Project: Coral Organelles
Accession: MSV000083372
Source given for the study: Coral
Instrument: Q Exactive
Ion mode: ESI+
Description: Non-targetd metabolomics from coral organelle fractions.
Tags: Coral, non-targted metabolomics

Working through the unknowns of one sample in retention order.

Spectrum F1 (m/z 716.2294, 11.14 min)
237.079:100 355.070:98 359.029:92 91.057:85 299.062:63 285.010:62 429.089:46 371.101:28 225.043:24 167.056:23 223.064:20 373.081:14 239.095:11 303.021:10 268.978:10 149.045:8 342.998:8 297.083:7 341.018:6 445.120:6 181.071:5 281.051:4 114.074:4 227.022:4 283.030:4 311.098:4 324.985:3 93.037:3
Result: Reads as siloxane background ion. Estimated probability 0.95.

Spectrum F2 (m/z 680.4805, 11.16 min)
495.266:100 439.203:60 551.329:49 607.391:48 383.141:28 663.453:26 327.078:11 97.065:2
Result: Precursor loses NH3 to 663.453. Peaks explained: 607.391 C38H56O4P+, 551.329 C34H48O4P+, 495.266 C30H40O4P+, 439.203 C26H32O4P+. Likely Tris(2,4-di-tert-butylphenyl)phosphate, CC(C)(C)c1ccc(OP(=O)(Oc2ccc(C(C)(C)C)cc2C(C)(C)C)Oc2ccc(C(C)(C)C)cc2C(C)(C)C)c(C(C)(C)C)c1 (C42H63O4P, [M+NH4]+). Estimated probability 0.84.
Candidates for C42H63O4P [M+NH4]+, with the chance of each: 84% Tris(2,4-di-tert-butylphenyl)phosphate, CC(C)(C)c1ccc(OP(=O)(Oc2ccc(C(C)(C)C)cc2C(C)(C)C)Oc2ccc(C(C)(C)C)cc2C(C)(C)C)c(C(C)(C)C)c1; 16% not listed

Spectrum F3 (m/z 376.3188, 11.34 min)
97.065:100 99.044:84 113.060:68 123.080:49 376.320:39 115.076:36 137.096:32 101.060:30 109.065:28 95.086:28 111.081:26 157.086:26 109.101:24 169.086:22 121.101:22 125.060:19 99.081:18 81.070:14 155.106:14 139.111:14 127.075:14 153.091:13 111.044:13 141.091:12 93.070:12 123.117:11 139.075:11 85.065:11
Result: Best ion formula, uncertain: C22H43NNaO2+. This ion alone may not settle the call. Estimated probability 0.84.

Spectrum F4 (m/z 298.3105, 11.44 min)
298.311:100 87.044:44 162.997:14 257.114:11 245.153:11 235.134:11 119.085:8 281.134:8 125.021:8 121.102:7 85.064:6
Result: Best ion formula, uncertain: C19H40NO+. A better scan would help confirm this.

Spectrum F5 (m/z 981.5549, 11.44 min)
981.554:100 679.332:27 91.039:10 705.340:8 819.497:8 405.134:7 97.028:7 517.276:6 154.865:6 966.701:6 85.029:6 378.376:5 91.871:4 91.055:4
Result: Fragments with one fitting formula: 97.028 C5H5O2+, 91.055 C7H7+, 91.039 C3H7O3+, 85.029 C4H5O2+. No formula scored well. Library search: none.

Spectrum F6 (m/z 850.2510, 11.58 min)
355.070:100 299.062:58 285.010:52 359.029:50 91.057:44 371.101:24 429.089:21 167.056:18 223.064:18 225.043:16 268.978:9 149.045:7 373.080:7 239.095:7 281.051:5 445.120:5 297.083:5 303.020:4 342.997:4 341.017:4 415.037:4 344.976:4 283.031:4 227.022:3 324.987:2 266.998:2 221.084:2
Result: Reads as siloxane background ion. Estimated probability 0.95.

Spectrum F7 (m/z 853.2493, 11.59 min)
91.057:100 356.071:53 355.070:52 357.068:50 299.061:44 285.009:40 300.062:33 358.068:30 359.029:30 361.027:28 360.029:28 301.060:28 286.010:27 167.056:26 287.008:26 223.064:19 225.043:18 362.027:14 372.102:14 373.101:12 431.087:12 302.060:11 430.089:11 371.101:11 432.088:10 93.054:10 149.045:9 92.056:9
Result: Fragments with one fitting formula: 149.045 C5H9O5+, 93.054 C3H9O3+. No formula scored well. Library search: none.

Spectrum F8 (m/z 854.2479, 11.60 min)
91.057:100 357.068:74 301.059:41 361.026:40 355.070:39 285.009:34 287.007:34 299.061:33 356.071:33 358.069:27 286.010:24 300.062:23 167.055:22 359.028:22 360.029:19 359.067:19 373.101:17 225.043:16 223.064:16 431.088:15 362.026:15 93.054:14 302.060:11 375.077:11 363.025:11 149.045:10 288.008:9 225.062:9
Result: Fragments with one fitting formula: 93.054 C3H9O3+. No formula scored well. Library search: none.

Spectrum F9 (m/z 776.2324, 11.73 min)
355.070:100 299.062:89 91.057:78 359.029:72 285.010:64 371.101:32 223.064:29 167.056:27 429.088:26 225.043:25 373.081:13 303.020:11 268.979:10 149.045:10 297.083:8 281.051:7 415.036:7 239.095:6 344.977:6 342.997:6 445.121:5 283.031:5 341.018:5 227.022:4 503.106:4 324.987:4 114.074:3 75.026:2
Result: Reads as siloxane background ion. Estimated probability 0.95.

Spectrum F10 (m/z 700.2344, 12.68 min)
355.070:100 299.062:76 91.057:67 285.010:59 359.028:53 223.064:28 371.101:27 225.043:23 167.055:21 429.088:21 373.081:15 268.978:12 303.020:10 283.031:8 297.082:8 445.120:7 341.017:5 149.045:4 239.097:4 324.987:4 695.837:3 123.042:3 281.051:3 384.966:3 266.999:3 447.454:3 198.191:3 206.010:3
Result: Reads as siloxane background ion. Estimated probability 0.95.

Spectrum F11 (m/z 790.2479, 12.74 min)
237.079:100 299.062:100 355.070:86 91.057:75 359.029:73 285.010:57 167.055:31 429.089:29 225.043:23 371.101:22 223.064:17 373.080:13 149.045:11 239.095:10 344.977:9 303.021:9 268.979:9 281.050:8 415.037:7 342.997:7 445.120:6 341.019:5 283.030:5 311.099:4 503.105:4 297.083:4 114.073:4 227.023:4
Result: Reads as siloxane background ion. Estimated probability 0.95.

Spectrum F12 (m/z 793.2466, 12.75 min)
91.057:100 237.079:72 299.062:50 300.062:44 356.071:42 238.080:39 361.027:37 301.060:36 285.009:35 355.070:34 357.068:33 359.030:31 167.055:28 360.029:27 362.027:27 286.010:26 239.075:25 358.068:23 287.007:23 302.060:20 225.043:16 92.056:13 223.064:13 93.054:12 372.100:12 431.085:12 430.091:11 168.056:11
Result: Fragments with one fitting formula: 168.056 C10H6N3+, 93.054 C3H9O3+. No formula scored well. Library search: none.
